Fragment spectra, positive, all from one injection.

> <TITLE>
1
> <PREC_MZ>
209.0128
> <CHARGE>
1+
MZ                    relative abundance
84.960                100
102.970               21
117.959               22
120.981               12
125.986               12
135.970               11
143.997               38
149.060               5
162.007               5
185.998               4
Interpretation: Likely inorganic or metal-containing ion. Confidence 0.80. It comes off at 6.9 min.

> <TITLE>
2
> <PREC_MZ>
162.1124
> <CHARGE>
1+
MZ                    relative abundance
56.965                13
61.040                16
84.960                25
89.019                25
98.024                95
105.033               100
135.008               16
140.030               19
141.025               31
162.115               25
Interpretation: Ion formula probably C7H16NO3+. Much of the strong signal is not assigned to this ion. It comes off at 6.7 min.

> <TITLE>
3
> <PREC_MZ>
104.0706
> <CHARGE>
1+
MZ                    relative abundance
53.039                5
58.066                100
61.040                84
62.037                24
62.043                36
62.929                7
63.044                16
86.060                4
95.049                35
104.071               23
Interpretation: Likely formula C4H9NO2 ([M+H]+, ion C4H10NO2+). It comes off at 8.2 min.

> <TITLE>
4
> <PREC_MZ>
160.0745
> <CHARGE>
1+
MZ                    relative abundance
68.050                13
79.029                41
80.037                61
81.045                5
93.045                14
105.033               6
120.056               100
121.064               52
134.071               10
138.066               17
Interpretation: Fragments with one fitting formula: 120.056 C6H6N3+, 93.045 C5H5N2+, 68.050 C4H6N+. Formula: undetermined. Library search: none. It comes off at 11.2 min.

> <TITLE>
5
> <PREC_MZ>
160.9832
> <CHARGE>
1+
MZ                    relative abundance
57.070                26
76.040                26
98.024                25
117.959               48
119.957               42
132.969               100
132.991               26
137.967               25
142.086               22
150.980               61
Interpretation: Formula: undetermined. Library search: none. It comes off at 7.9 min.

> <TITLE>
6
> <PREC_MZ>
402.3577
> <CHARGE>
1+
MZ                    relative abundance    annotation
57.070                3
283.263               100                   C18H35O2+
284.266               11
402.358               23                    C23H48NO4+ (precursor)
Interpretation: Ion formula probably C23H48NO4+. Confidence 0.76. It comes off at 6.4 min.
Chance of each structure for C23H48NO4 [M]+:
2-hexadecanoyloxyethyl-bis(2-hydroxyethyl)-methylazanium, CCCCCCCCCCCCCCCC(=O)OCC[N+](C)(CCO)CCO, p=30%
none of these, p=70%

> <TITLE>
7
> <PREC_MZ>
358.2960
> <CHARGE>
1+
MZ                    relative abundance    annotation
60.081                9                     C3H10N+
81.070                9                     C6H9+
85.029                100                   C4H5O2+
91.928                6
358.295               48                    C20H40NO4+ (precursor)
Interpretation: Ion formula probably C20H40NO4+. A better scan would help confirm this. Confidence 0.75. It comes off at 5.5 min.

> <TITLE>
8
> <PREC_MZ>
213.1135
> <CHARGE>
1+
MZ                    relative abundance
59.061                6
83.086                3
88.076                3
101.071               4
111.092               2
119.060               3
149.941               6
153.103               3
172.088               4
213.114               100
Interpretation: Fragments with one fitting formula: 119.060 C7H7N2+, 111.092 C6H11N2+, 83.086 C6H11+, 59.061 C2H7N2+. Formula: undetermined. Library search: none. It comes off at 11.7 min.

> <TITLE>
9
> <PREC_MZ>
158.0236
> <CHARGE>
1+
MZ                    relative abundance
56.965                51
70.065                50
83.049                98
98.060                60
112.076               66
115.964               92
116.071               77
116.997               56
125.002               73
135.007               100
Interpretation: Fragments with one fitting formula: 83.049 C5H7O+. Formula: undetermined. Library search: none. It comes off at 5.3 min.

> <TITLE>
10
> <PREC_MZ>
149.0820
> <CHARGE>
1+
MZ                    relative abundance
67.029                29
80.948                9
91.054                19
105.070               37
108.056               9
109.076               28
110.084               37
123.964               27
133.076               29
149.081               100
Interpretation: The ion is C7H9N4+. It comes off at 9.6 min.

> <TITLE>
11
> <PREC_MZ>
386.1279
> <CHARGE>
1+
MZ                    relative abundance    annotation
81.070                9                     C6H9+
95.086                10                    C7H11+
122.027               32                    C3H8NO2S+
145.102               9                     C11H13+
229.109               55                    C12H13N4O+
230.115               13
231.124               27                    C12H15N4O+
367.247               27
369.242               14
386.129               100                   C18H20N5O3S+ (precursor)
Interpretation: Likely formula C18H19N5O3S ([M+H]+, ion C18H20N5O3S+). Class: Benzene and substituted derivatives. A better scan would help confirm this. Confidence 0.93. It comes off at 5.1 min.
Chance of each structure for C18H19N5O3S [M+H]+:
Nc1ccc(S(=O)(=O)Nc2nc3ccccc3nc2N2CCOCC2)cc1, p=10%
none of these, p=90%

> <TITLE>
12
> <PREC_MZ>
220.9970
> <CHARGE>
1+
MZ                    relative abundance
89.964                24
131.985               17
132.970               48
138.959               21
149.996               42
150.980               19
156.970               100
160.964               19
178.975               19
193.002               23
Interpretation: Likely inorganic or metal-containing ion. A better scan would help confirm this. Confidence 0.78. It comes off at 12.0 min.

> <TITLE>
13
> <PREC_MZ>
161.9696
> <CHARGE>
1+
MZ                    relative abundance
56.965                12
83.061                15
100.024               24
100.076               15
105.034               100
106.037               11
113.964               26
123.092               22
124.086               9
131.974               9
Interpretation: Formula: undetermined. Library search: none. It comes off at 7.5 min.

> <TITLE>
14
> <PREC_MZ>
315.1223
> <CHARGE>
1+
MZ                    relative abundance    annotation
64.016                4
105.034               18                    C7H5O+ benzoyl
133.931               4
149.060               100                   C9H9O2+
151.941               13
161.969               3
251.866               25
269.877               20
292.914               3
Interpretation: Likely Diethylene glycol dibenzoate, O=C(OCCOCCOC(=O)c1ccccc1)c1ccccc1 (C18H18O5, [M+H]+). Confidence 0.82. It comes off at 8.3 min.
Chance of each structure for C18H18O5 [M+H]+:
Diethylene glycol dibenzoate, O=C(OCCOCCOC(=O)c1ccccc1)c1ccccc1, p=82%
none of these, p=18%

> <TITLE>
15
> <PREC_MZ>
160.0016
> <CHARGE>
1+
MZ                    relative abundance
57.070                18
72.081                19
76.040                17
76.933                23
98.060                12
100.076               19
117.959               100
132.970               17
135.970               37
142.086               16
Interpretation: Fragments with one fitting formula: 76.040 C2H6NO2+. Formula: undetermined. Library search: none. It comes off at 8.1 min.

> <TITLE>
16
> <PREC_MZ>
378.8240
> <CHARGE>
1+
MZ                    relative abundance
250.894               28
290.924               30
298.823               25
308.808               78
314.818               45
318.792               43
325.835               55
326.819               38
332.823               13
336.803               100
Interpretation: Likely inorganic or metal-containing ion. Confidence 0.65. It comes off at 12.2 min.

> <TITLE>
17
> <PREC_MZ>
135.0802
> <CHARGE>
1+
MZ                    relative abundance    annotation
79.009                13
88.015                6
91.001                8
91.054                27                    C7H7+ loss of C2H4O
100.006               8
105.070               9                     C8H9+ loss of CH2O
107.085               100                   C8H11+ loss of CO
108.089               6
109.065               10                    C7H9O+ loss of C2H2
135.080               12                    C9H11O+ (precursor)
Interpretation: Likely formula C9H10O ([M+H]+, ion C9H11O+). Confidence 0.74. It comes off at 5.5 min.

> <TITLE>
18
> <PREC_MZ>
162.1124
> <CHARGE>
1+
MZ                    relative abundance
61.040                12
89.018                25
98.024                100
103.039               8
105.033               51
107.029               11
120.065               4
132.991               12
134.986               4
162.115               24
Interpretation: Ion formula probably C7H16NO3+. Much of the strong signal is not assigned to this ion. It comes off at 7.4 min.

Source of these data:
Organism or sample type: Homo sapiens
MS platform: Q Exactive
Sample: material: urine; method: C18 RP-UHPLC, positive mode, Q Exactive
Study: IIN - Seed Urine Data
